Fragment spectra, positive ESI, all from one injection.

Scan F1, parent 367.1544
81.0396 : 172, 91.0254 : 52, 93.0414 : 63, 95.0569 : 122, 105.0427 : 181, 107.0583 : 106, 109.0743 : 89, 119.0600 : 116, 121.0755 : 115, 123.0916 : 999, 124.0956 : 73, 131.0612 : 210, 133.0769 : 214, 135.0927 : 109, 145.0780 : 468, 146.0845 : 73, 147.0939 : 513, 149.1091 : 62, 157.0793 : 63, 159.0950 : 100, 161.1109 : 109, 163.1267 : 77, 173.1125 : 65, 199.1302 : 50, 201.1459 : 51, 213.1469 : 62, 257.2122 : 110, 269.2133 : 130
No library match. Formula: undetermined. It comes off at 6.1 min.

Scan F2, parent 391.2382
349.1892 : 343 (C22H25N2O2+ (C3H6 lost)), 350.1929 : 58, 391.2379 : 999 (precursor)
Tentative composition C25H31N2O2+. It comes off at 6.3 min.

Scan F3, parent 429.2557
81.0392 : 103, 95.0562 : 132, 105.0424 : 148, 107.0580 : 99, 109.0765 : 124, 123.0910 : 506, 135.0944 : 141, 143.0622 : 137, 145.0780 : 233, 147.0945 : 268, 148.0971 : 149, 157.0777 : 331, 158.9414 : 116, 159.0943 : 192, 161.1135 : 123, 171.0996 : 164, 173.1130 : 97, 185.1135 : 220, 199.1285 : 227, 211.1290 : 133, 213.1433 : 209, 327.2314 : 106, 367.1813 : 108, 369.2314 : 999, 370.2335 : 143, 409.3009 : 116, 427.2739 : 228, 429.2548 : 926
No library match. Formula: undetermined. Precursor loses C2H4O2 to 369.2314. It comes off at 6.1 min.

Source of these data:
Organism listed for the study: Rivulariaceae
Instrument: maXis
Method: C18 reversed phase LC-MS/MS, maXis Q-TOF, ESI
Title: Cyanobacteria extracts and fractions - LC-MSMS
